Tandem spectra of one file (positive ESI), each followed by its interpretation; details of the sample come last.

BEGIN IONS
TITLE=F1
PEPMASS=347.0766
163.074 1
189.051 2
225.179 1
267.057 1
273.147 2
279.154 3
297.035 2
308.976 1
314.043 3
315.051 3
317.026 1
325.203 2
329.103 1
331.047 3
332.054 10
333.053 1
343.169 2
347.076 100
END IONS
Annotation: Ion formula C17H15O8+; adduct and structure open. A better scan would help confirm this. Retention 6.5 min.

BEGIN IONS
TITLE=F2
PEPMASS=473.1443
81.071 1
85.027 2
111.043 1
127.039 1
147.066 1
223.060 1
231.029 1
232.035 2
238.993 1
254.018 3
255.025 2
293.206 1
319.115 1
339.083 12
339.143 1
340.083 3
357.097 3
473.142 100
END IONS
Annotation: Likely formula C22H26O10 ([M+Na]+, ion C22H26NaO10+). Class: Coumarins and derivatives. Retention 6.6 min.
Annotated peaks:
  473.142 precursor
  339.083 C17H16NaO6+
  319.115 C15H20NaO6+
  254.018 C12H7NaO5+•
  232.035 C10H9NaO5+•
  231.029 C12H7O5+
  223.060 C11H11O5+
  147.066 C6H11O4+
  127.039 C6H7O3+
  111.043 C6H7O2+
  85.027 C2H6NaO2+
  81.071 C6H9+

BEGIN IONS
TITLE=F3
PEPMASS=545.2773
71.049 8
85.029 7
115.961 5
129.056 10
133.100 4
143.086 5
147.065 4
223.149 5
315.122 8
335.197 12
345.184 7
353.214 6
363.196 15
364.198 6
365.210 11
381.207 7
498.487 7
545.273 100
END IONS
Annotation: Ion formula probably C30H41O9+. Retention 6.6 min.
Annotated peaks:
  545.273 precursor
  381.207 C24H29O4+
  365.210 C24H29O3+
  363.196 C24H27O3+
  353.214 C23H29O3+
  315.122 C18H19O5+
  223.149 C17H19+
  147.065 C6H11O4+
  143.086 C11H11+
  129.056 C6H9O3+
  85.029 C4H5O2+
  71.049 C4H7O+

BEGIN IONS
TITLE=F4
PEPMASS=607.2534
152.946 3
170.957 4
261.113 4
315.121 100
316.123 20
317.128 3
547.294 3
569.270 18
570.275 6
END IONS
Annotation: Tentatively COc1ccc2ccc(=O)oc2c1CC(O)C(C)(C)OC or a related isomer (C16H20O5, [2M+Na]+). Class: Coumarins and derivatives. Another ion of the same compound would help confirm this. Retention 6.7 min.
Annotated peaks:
  315.121 C16H20NaO5+

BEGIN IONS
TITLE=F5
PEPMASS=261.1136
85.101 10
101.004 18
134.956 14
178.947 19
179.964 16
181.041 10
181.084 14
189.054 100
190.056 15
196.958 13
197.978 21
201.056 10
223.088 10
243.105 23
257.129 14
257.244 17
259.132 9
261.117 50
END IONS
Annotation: By mass alone: 85.101 C6H13+. Tentative formulas, best first: C15H17O4+ (score 0.26, explains 17%). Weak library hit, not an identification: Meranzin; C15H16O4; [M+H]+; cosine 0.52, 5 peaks. Retention 6.7 min.

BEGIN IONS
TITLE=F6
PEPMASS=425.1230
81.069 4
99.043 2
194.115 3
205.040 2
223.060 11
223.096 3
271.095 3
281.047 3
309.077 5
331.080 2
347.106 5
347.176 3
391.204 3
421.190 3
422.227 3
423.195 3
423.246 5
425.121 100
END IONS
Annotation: By mass alone: 81.069 C6H9+. No formula scored well. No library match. Retention 6.7 min.

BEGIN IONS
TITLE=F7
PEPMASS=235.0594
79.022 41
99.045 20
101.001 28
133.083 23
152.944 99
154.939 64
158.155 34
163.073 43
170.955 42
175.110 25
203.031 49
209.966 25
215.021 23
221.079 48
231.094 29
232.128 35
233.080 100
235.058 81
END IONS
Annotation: Neutral losses: CH4O to 203.031. By mass alone: 99.045 C5H7O2+. No formula scored well. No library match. Retention 6.8 min.

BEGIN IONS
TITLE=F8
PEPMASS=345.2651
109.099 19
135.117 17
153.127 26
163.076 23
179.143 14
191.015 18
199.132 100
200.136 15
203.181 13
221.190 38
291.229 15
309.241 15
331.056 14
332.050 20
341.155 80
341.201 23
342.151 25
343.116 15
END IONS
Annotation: Ion formula probably C19H37O5+. Some main peaks are unassigned, so the spectrum may be mixed. Retention 6.9 min.

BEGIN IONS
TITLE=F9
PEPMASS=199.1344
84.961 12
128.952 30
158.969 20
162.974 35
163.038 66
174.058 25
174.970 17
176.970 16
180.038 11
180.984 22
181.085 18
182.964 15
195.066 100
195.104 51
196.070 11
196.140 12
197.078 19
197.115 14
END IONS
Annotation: No formula scored well. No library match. Retention 6.9 min.

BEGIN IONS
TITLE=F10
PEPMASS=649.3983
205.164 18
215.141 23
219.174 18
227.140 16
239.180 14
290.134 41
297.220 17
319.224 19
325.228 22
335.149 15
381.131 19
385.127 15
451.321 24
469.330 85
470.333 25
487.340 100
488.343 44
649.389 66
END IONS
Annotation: Neutral losses: C6H10O5 to 487.340, C6H12O6 to 469.330. No formula scored well. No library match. Retention 7.1 min.

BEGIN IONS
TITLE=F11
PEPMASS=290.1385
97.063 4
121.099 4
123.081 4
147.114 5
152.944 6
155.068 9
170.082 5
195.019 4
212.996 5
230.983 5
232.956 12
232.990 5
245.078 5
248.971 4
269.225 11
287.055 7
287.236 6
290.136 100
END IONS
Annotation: Ion formula probably C14H21NNaO4+. Another ion of the same compound would help confirm this. Retention 7.1 min.

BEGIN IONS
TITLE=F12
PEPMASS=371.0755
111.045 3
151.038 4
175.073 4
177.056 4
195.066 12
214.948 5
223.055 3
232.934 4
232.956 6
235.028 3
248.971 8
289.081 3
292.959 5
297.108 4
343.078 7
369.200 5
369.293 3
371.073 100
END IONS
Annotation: Neutral losses: CO to 343.078. No formula scored well. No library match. Retention 7.2 min.

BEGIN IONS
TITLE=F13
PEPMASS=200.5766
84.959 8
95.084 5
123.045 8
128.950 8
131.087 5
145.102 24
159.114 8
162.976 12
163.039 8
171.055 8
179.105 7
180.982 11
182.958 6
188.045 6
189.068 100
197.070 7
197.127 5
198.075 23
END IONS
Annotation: No formula scored well. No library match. Retention 7.7 min.

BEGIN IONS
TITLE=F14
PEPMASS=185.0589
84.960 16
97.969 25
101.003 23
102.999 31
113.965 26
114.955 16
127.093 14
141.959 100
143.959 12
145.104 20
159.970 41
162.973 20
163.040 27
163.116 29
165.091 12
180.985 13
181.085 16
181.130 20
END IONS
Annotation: Ion formula probably C10H10NaO2+. Another ion of the same compound would help confirm this. Some main peaks are unassigned, so the spectrum may be mixed. Retention 7.8 min.

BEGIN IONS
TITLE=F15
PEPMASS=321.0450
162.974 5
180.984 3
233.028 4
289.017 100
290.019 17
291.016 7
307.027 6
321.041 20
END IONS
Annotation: Neutral losses: CH4O to 289.017. Tentative formulas, best first: C12H15N2NaO3PS+ (score 0.11, explains 71%). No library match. Retention 7.9 min.

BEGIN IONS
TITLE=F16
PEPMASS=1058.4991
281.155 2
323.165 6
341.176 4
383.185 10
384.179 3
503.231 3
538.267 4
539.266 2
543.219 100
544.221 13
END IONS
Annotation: Ion formula C54H76NO20+; adduct and structure open. Another ion of the same compound would help confirm this. Some main peaks are unassigned, so the spectrum may be mixed. Retention 8.0 min.

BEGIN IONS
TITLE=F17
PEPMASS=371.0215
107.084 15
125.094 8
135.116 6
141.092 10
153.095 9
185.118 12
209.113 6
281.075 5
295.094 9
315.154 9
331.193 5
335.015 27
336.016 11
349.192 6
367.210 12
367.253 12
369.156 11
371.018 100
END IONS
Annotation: By mass alone: 141.092 C8H13O2+. No formula scored well. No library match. Retention 8.0 min.

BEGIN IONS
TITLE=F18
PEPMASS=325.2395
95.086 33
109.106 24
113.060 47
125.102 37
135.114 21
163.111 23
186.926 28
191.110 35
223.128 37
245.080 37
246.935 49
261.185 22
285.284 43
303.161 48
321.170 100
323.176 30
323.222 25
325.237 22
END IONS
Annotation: By mass alone: 113.060 C6H9O2+, 95.086 C7H11+. No formula scored well. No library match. Retention 8.0 min.

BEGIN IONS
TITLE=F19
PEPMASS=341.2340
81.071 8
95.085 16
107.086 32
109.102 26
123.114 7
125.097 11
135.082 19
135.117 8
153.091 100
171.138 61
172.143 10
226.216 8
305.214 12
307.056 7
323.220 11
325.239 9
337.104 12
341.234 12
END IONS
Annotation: By mass alone: 171.138 C10H19O2+, 135.117 C10H15+, 125.097 C8H13O+, 109.102 C8H13+, 107.086 C8H11+. No formula scored well. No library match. Retention 8.2 min.

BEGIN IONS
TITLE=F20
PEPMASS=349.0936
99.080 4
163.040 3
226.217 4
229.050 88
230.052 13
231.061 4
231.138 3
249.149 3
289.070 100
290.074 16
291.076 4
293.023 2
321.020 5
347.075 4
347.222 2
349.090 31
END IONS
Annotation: Likely formula C17H16O8 ([M+H]+, ion C17H17O8+). Retention 8.2 min.
Annotated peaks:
  349.090 precursor
  289.070 C15H13O6+ (C2H4O2 lost)
  229.050 C13H9O4+

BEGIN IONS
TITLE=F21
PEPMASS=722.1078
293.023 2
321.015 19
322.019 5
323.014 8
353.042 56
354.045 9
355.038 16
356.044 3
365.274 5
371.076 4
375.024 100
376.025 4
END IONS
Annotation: Likely formula C16H13ClO7 ([2M+NH4]+, ion C32H30Cl2NO14+). Another ion of the same compound would help confirm this. Retention 8.3 min.
Annotated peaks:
  375.024 C12H17Cl2O9+

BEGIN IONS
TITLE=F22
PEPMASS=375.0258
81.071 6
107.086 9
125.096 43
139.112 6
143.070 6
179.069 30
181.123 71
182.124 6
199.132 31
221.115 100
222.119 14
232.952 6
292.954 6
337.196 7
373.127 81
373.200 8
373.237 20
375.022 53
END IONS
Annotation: By mass alone: 143.070 C7H11O3+, 139.112 C9H15O+, 107.086 C8H11+, 81.071 C6H9+. No formula scored well. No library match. Retention 8.4 min.

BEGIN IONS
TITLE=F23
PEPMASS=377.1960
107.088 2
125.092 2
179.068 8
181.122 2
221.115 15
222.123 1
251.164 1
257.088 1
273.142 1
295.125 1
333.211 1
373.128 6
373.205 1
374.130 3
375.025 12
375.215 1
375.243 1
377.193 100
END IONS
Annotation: Ion formula probably C19H30NaO6+. Retention 8.4 min.
Annotated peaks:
  377.193 precursor
  251.164 C15H23O3+
  221.115 C11H18NaO3+
  181.122 C11H17O2+
  179.068 C8H12NaO3+

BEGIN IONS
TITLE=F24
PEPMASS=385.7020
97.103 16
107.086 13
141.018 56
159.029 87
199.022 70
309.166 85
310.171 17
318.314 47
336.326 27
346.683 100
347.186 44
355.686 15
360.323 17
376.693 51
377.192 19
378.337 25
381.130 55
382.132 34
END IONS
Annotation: By mass alone: 107.086 C8H11+. No formula scored well. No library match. Retention 8.5 min.

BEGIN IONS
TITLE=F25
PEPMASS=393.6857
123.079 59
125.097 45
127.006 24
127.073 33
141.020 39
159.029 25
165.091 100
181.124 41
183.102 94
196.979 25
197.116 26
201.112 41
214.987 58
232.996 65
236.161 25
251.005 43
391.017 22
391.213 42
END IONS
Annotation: No formula scored well. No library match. Retention 8.5 min.

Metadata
MS platform: Maxis II HD Bruker q-TOF
Preparation in this study: Natural product library plate 15 injected at 5 or 10 uL; Bruker Maxis II HD q-TOF, data-dependent MS/MS with varied filtering windows.
Sample: method: filtering window 9 Da; material: NIH natural products library plate 15
Title: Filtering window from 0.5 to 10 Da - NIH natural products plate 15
